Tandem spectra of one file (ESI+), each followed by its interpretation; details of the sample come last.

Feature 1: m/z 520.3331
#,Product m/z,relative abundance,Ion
1,86.096,4,
2,89.060,100,C4H9O2+ (*CCOCCO)
3,133.086,59,C6H13O3+ (*CCOCCOCCO)
4,177.113,15,C8H17O4+ (*CCOCCOCCOCCO)
5,486.549,5,
ID: [M+NH4]+ of C22H46O12, probably undecaethylene glycol, OCCOCCOCCOCCOCCOCCOCCOCCOCCOCCOCCO. Likely class: Organooxygen compounds. (p = 0.89). tR 2.9 min.
Candidates for C22H46O12 [M+NH4]+, with the chance of each: undecaethylene glycol, OCCOCCOCCOCCOCCOCCOCCOCCOCCOCCOCCO, p=0.89; something else, p=0.11

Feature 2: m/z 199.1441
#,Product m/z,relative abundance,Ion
1,70.065,9,C4H8N+
2,72.081,31,C4H10N+
3,74.097,20,C4H12N+
4,86.097,4,C5H12N+
5,100.076,7,C5H10NO+ loss of C5H9NO
6,128.107,7,C7H14NO+ loss of C3H5NO
7,135.092,11,C8H11N2+ loss of C2H8O2
8,137.107,7,C8H13N2+ loss of C2H6O2
9,139.086,28,C7H11N2O+ loss of C3H8O
10,151.087,11,C8H11N2O+ loss of C2H8O
11,151.123,11,C9H15N2+ loss of CH4O2
12,152.130,4,
13,163.087,29,
14,181.097,32,
15,181.133,100,C10H17N2O+ loss of H2O
16,182.137,8,
17,199.144,73,C10H19N2O2+ precursor
ID: Ion C10H19N2O2+, likely [M+H]+ of C10H18N2O2; structure open. (p = 0.83). tR 0.5 min.

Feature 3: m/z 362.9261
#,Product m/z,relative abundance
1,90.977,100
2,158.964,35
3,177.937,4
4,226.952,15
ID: Reads as inorganic or metal-containing ion. (p = 0.80). tR 10.5 min.

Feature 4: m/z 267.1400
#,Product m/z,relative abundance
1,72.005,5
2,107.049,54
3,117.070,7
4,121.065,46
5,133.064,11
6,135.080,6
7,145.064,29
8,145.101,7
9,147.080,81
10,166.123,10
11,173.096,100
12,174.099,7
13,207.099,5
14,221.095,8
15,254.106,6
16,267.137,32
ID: Tentative formulas, best first: C15H23O2S+ (72% of fragment height). Fragments with one fitting formula: 145.101 C11H13+, 121.065 C8H9O+, 117.070 C9H9+, 107.049 C7H7O+. tR 3.2 min.

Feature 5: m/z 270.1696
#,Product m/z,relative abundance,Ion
1,50.010,5,
2,55.926,5,
3,113.028,7,
4,220.990,6,
5,223.181,7,
6,248.881,6,
7,252.160,92,C14H22NO3+ loss of H2O
8,270.170,100,C14H24NO4+ precursor
ID: Ion formula probably C14H24NO4+. (p = 0.66). tR 3.1 min.

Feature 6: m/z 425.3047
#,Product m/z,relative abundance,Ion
1,78.088,5,
2,80.948,6,
3,81.070,7,C6H9+
4,95.086,10,C7H11+
5,135.117,7,C10H15+
6,147.117,6,C11H15+
7,157.101,8,C12H13+
8,201.127,25,C14H17O+
9,219.139,7,
10,236.025,6,
11,280.928,7,
12,361.258,7,
13,393.355,7,
14,425.306,100,C28H41O3+ precursor
ID: Ion formula probably C28H41O3+. (p = 0.82). tR 5.9 min.

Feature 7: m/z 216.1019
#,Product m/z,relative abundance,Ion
1,59.019,4,
2,80.948,12,
3,82.867,6,
4,91.054,71,C7H7+
5,134.856,5,
6,151.937,6,
7,156.081,24,C11H10N+ loss of C2H4O2
8,157.026,30,
9,172.076,8,C11H10NO+ loss of C2H4O
10,173.082,5,
11,174.091,11,C11H12NO+ loss of C2H2O
12,175.180,5,
13,180.080,5,C13H10N+ loss of 2 H2O
14,185.036,5,
15,192.005,6,
16,198.091,9,C13H12NO+ loss of H2O
17,216.102,100,C13H14NO2+ precursor
ID: Ion formula probably C13H14NO2+. The call may need more than this one scan. (p = 0.84). tR 3.5 min.

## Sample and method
Organism: Rattus norvegicus
Acquired on: Q Exactive
Study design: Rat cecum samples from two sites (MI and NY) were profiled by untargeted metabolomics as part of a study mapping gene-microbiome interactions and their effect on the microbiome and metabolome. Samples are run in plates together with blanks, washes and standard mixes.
Setting: site MI
Material: cecum
Extract: 50% MeOH
Method: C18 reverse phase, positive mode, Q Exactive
Dataset: CMI - SEED - Cecum Metabolomics
